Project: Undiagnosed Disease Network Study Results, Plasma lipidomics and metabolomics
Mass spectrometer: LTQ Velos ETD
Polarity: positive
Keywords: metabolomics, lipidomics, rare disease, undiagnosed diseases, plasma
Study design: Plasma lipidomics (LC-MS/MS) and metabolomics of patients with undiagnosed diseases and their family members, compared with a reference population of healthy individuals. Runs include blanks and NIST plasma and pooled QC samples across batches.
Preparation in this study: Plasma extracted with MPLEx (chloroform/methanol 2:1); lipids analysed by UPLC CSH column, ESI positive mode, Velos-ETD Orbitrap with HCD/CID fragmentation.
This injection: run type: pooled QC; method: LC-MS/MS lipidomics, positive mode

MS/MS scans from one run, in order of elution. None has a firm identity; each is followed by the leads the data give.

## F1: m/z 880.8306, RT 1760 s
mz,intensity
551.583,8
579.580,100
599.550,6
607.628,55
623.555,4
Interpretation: The ion is C55H110NO6+.

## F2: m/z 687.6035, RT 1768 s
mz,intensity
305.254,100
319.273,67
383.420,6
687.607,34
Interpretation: Best ion formula, uncertain: C46H80NaO2+. A better scan would help confirm this. Much of the strong signal is not assigned to this ion.

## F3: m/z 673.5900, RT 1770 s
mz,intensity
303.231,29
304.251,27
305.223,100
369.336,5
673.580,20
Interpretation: Ion C45H78NaO2+, likely [M+Na]+ of C45H78O2; structure open. A better scan would help confirm this.
Peak assignments: 303.231 C20H31O2+

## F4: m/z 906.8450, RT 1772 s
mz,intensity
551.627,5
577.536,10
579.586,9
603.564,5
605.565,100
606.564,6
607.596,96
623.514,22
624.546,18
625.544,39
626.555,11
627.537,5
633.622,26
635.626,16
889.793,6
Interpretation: Best ion formula, uncertain: C57H112NO6+.

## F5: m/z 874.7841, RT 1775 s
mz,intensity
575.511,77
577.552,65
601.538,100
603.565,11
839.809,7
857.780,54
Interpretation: The ion is C55H104NO6+. A better scan would help confirm this.
Peak assignments: 601.538 C36H73O6+; 857.780 C55H103NO5+•

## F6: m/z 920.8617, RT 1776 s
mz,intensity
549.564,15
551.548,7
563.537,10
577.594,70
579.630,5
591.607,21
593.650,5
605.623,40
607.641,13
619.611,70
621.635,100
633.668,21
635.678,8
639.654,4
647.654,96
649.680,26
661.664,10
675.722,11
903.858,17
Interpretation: Best ion formula, uncertain: C58H114NO6+.

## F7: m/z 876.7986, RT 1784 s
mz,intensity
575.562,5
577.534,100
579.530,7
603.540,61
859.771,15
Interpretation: The ion is C55H106NO6+. A better scan would help confirm this. Much of the strong signal is not assigned to this ion.

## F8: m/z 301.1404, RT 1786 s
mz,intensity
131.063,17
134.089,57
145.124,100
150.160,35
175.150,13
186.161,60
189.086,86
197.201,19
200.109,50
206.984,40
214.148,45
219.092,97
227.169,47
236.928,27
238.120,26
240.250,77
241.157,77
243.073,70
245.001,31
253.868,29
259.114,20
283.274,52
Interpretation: Best ion formula, uncertain: C16H22NaO4+. A better scan would help confirm this. Much of the strong signal is not assigned to this ion.

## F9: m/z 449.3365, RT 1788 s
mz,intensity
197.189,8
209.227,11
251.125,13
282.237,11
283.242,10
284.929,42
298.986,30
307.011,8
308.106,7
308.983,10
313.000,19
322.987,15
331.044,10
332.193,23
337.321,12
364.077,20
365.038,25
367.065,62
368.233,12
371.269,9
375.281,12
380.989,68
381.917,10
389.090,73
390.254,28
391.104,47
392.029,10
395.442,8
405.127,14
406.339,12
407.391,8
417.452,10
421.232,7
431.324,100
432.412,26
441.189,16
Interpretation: Best ion formula, uncertain: C26H45N2O4+. A better scan would help confirm this. Much of the strong signal is not assigned to this ion.

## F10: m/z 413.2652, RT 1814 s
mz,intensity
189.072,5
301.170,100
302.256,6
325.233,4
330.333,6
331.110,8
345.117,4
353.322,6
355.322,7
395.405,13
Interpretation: Best ion formula, uncertain: C24H38NaO4+. A better scan would help confirm this. Much of the strong signal is not assigned to this ion.

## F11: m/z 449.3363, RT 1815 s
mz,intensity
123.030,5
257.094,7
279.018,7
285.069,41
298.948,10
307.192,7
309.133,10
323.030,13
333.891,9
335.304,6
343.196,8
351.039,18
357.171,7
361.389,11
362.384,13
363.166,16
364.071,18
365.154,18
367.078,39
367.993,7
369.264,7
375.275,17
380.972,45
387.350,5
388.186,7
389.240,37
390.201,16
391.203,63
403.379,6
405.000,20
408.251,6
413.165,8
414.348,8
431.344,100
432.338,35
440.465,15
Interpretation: Best ion formula, uncertain: C26H45N2O4+. A better scan would help confirm this. Much of the strong signal is not assigned to this ion.

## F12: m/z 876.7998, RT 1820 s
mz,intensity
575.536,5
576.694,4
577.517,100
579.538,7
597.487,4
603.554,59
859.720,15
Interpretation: Best ion formula, uncertain: C55H106NO6+.
Peak assignments: 577.517 C37H69O4+; 603.554 C36H75O6+

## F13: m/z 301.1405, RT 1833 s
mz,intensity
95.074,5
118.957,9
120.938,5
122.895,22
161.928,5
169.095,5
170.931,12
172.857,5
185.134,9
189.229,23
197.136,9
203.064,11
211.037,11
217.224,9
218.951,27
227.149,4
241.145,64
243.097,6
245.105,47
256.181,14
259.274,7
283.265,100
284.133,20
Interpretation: Best ion formula, uncertain: C16H22NaO4+. A better scan would help confirm this. Much of the strong signal is not assigned to this ion.

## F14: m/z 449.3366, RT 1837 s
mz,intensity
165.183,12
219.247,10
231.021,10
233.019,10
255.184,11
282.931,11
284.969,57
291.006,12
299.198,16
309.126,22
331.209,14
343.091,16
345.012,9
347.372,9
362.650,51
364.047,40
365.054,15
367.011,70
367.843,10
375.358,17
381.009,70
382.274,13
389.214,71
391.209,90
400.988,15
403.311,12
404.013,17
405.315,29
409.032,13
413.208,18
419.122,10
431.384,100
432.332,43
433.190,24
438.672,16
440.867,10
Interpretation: Best ion formula, uncertain: C26H45N2O4+. A better scan would help confirm this. Much of the strong signal is not assigned to this ion.

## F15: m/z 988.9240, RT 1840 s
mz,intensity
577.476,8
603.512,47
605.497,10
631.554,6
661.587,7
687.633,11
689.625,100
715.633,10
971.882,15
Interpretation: Best ion formula, uncertain: C63H122NO6+. A better scan would help confirm this.

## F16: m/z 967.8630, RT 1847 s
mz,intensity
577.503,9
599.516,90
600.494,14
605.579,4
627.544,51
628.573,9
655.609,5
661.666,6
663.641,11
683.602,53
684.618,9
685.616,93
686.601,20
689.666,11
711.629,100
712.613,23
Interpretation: Best ion formula, uncertain: C63H115O6+. A better scan would help confirm this.
